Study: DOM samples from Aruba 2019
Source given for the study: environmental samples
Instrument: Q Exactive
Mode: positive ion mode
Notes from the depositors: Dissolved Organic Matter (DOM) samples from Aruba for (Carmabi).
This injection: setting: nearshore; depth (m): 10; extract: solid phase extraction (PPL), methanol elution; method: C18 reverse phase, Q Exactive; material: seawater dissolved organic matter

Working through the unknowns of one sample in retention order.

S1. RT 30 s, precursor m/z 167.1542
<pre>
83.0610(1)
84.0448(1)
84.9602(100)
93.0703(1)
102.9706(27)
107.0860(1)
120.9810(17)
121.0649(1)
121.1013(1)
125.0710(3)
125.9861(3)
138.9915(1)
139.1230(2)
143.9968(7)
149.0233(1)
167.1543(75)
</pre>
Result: Tentative composition C10H19N2+. The call may need more than this one scan. Some main peaks are unassigned, so the spectrum may be mixed.

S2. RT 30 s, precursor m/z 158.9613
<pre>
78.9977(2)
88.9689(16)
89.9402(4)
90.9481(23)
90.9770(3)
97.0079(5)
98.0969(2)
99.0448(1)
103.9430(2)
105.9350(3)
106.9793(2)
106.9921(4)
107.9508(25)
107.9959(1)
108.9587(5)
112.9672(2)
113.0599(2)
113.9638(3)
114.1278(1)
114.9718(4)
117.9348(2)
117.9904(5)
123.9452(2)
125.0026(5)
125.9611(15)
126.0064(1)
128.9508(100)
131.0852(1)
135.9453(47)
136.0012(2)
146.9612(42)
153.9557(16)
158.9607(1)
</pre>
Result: Likely inorganic or metal-containing ion.

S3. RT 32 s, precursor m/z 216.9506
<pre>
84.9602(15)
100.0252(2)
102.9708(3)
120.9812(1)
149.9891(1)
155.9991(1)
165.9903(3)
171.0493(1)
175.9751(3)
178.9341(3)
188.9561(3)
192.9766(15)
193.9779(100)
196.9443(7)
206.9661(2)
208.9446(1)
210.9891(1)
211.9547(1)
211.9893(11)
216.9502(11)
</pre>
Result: Likely inorganic or metal-containing ion.

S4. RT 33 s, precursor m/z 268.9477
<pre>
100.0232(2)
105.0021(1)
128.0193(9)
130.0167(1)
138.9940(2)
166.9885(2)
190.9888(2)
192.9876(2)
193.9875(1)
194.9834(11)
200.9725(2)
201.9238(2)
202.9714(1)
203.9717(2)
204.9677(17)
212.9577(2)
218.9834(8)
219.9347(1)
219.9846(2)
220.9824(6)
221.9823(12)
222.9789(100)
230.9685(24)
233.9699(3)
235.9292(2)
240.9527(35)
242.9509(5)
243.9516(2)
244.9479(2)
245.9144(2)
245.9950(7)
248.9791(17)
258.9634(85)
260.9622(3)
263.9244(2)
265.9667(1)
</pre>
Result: Likely inorganic or metal-containing ion.

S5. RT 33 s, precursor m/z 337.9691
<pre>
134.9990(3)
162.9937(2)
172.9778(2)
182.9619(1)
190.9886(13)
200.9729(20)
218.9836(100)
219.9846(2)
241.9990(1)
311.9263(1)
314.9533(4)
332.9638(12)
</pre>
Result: Likely inorganic or metal-containing ion.

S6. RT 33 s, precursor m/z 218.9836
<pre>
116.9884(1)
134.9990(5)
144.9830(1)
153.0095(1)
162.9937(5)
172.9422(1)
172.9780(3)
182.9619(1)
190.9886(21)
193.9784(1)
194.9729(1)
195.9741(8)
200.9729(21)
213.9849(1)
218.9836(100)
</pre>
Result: Likely inorganic or metal-containing ion.

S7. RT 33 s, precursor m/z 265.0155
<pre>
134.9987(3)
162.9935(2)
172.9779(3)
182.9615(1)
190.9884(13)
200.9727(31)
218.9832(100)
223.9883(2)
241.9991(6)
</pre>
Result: Likely metal adduct ion.

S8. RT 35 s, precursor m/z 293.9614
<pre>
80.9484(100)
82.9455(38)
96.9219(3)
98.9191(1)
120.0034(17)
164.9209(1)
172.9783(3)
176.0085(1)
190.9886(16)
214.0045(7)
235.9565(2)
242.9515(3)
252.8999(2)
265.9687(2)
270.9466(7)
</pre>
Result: Likely inorganic or metal-containing ion.

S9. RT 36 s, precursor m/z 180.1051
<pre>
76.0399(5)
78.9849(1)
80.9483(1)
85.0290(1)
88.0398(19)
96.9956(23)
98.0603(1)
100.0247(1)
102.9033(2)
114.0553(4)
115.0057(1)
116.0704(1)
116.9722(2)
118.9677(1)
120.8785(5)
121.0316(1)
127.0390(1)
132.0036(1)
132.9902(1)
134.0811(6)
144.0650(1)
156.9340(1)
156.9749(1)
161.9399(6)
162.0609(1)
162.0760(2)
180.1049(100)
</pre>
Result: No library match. No formula scored well. Small ions: 76.0399 C2H6NO2+.

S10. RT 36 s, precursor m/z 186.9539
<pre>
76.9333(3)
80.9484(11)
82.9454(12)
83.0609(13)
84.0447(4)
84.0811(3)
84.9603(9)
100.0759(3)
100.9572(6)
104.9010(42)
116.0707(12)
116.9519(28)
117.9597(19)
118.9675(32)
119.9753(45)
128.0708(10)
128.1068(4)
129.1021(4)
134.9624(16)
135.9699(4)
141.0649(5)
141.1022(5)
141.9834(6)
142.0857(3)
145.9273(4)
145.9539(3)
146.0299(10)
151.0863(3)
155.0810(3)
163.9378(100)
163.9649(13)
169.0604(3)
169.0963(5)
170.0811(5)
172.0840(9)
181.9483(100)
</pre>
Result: Likely inorganic or metal-containing ion.

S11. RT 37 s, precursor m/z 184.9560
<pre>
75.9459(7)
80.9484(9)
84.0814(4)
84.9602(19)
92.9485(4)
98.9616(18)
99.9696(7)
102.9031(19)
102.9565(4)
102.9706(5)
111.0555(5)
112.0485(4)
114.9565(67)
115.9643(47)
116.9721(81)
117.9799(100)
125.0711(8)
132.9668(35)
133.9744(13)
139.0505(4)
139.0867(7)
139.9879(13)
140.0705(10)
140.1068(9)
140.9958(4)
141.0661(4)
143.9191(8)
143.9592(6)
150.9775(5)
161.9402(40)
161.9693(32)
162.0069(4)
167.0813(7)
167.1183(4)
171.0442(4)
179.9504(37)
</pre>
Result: Likely inorganic or metal-containing ion.

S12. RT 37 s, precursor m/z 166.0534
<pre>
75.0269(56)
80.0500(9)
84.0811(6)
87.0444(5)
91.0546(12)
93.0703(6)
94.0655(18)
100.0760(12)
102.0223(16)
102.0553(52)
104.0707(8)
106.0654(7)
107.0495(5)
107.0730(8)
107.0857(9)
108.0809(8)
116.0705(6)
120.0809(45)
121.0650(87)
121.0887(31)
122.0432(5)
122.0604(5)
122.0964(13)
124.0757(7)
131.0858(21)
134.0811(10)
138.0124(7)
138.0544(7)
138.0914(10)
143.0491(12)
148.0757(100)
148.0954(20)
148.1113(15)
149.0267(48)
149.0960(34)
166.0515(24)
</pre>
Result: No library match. No formula scored well. Mass differences fit NH3 to 149.0267. Small ions: 134.0811 C5H12NO3+, 131.0858 C10H11+, 116.0705 C5H10NO2+, 104.0707 C4H10NO2+, 102.0553 C4H8NO2+, 100.0760 C5H10NO+, 93.0703 C7H9+, 91.0546 C7H7+, 84.0811 C5H10N+.

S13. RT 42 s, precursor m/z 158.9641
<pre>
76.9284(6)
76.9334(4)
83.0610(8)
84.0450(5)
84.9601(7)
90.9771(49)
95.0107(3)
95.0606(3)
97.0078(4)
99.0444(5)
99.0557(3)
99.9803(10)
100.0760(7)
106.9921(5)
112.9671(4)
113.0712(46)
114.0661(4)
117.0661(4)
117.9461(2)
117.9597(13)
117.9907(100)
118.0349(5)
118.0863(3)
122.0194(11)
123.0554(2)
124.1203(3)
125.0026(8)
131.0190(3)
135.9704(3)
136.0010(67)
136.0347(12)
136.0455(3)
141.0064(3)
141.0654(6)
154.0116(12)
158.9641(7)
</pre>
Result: Reads as nickel adduct ion (NiC4H7NS+).

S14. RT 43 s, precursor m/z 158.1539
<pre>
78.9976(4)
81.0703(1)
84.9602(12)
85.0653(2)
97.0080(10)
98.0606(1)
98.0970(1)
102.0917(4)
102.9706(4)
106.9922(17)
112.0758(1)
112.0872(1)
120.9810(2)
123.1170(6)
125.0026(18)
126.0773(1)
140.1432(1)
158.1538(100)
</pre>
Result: Tentative composition C9H20NO+. A better scan would help confirm this.

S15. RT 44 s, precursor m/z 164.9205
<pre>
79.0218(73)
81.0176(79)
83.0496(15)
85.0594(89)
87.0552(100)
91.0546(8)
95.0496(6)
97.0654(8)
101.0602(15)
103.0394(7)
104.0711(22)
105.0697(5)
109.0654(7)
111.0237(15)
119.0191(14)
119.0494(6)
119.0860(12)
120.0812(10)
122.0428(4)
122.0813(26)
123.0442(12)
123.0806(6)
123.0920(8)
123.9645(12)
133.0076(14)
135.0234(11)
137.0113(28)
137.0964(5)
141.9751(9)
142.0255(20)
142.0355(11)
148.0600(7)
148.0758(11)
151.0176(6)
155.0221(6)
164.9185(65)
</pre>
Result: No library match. No formula scored well.
